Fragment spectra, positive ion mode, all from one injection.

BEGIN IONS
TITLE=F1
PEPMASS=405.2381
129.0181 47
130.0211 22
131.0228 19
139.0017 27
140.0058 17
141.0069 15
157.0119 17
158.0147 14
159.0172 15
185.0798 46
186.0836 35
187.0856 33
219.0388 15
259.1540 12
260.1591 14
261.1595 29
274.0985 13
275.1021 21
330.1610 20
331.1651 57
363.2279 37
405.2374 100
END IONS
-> Mass differences fit C2H2O to 363.2279. Observed at 1.4 min.

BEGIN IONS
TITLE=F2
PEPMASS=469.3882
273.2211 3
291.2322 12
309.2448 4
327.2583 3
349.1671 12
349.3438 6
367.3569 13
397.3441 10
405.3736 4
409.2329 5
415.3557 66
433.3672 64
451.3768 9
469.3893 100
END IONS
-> Ion formula probably C28H53O5+. This scan alone may not settle the call. Observed at 1.5 min.

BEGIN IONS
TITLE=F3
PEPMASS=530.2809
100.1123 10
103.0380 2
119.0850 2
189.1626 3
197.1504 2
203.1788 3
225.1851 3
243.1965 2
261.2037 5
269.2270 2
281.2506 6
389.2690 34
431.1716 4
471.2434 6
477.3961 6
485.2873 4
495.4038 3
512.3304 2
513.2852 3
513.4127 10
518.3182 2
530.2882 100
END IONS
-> Fragments with one fitting formula: 119.0850 C9H11+, 100.1123 C6H14N+. Observed at 1.5 min.

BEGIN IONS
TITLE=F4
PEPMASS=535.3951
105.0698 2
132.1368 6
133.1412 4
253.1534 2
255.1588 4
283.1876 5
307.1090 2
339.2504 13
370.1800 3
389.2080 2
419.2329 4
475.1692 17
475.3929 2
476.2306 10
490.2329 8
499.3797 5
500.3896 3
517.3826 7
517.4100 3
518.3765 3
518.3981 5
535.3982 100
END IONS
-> Fragments with one fitting formula: 105.0698 C8H9+. Observed at 1.5 min.

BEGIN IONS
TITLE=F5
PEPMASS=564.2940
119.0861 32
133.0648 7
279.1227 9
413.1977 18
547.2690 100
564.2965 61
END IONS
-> Ion formula probably C33H42NO7+. (p = 0.57). Observed at 1.5 min.
Fragment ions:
- 119.0861: C9H11+
- 133.0648: C9H9O+
- 279.1227: C15H19O5+
- 413.1977: C24H29O6+
- 547.2690: C33H39O7+ (NH3 lost)
- 564.2965: C33H42NO7+ (precursor)

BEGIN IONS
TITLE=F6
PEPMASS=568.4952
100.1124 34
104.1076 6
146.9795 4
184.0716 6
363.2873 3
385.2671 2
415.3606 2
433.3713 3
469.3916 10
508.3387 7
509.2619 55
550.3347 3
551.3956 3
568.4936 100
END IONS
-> Fragments with one fitting formula: 104.1076 C5H14NO+, 100.1124 C6H14N+. Observed at 1.5 min.

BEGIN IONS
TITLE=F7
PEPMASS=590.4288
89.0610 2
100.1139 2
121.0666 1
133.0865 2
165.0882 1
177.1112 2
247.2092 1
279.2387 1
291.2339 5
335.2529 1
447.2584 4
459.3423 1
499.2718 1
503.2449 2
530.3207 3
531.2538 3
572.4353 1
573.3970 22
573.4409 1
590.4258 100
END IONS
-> Ion formula probably C31H60NO9+. This scan alone may not settle the call. Observed at 1.5 min.

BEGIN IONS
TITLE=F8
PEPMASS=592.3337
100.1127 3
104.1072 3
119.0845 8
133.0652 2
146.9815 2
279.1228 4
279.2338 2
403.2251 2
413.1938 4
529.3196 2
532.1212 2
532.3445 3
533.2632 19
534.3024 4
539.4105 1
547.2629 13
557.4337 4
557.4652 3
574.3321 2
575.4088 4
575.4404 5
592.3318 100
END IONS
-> Mass differences fit C3H9N to 533.2632. Fragments with one fitting formula: 104.1072 C5H14NO+, 100.1127 C6H14N+. Observed at 1.5 min.

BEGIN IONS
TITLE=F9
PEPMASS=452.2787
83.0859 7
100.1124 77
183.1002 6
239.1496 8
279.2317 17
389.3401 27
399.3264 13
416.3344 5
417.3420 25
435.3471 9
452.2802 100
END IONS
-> Fragments with one fitting formula: 100.1124 C6H14N+, 83.0859 C6H11+. Observed at 1.5 min.

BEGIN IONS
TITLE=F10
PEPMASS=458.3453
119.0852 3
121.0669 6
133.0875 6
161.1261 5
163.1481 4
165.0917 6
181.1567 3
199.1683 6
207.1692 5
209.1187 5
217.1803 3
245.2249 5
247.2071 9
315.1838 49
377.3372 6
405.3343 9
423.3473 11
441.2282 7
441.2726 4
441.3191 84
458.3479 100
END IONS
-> Ion formula probably C25H48NO6+. This scan alone may not settle the call. Observed at 1.5 min.

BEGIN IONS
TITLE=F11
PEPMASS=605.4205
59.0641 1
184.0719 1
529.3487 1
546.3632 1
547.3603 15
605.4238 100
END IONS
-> Ion formula probably C30H62NaO10+. This ion alone may not settle the call. Observed at 1.5 min.

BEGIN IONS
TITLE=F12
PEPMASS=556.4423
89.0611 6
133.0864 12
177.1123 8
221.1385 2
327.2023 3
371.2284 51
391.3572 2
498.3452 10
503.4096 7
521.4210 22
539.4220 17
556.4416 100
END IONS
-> [M+NH4]+ of C28H58O9; a weak lead is Octaethylene glycol monododecyl ether, CCCCCCCCCCCCOCCOCCOCCOCCOCCOCCOCCOCCO or something close to it. Class: Organooxygen compounds. (p = 0.60). Observed at 1.6 min.
Structure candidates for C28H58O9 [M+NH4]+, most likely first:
- 0.60 Octaethylene glycol monododecyl ether, CCCCCCCCCCCCOCCOCCOCCOCCOCCOCCOCCOCCO
- 0.03 CCCCCCCCCCC(C)OCCOCCOCCOCCOCCOCCOCCOCCO (in silico)
- 0.37 none of these
Fragment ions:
- 133.0864: C6H13O3+
- 177.1123: C8H17O4+
- 221.1385: C10H21O5+
- 327.2023: C14H31O8+
- 371.2284: C16H35O9+
- 391.3572: C26H47O2+
- 556.4416: C28H62NO9+ (precursor)

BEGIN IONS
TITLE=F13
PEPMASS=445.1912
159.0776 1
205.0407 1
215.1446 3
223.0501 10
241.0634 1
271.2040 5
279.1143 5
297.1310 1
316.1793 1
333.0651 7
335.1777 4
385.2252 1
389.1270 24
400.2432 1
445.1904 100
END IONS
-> Tentative formulas, best first: C22H29N4O4S+ 0.51. Top candidate: [M+H]+ of C22H28N4O4S. Under C22H29N4O4S+: peaks explained: 389.1270 C18H21N4O4S+, 385.2252 C21H29N4O3+, 333.0651 C14H13N4O4S+, 297.1310 C19H21OS+, 241.0634 C10H13N2O3S+, 215.1446 C15H19O+, 159.0776 C6H11N2O3+. Observed at 1.6 min.

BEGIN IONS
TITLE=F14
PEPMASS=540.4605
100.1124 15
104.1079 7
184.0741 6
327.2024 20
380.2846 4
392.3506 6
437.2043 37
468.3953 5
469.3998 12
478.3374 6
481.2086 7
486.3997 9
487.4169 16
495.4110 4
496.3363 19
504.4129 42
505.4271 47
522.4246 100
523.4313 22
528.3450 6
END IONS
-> Fragments with one fitting formula: 104.1079 C5H14NO+, 100.1124 C6H14N+. Observed at 1.6 min.

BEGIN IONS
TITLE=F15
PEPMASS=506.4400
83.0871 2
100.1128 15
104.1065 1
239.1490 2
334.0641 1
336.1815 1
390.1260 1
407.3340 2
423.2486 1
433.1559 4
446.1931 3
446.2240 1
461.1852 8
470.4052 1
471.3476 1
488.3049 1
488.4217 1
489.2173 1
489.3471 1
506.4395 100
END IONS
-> Fragments with one fitting formula: 104.1065 C5H14NO+, 100.1128 C6H14N+. Observed at 1.7 min.

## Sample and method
Organism: Homo sapiens
Study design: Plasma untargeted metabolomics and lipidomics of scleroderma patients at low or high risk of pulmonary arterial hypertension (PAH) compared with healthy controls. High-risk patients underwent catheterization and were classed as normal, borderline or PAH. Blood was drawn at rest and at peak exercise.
Material: plasma
Treatment: peak exercise
Clinical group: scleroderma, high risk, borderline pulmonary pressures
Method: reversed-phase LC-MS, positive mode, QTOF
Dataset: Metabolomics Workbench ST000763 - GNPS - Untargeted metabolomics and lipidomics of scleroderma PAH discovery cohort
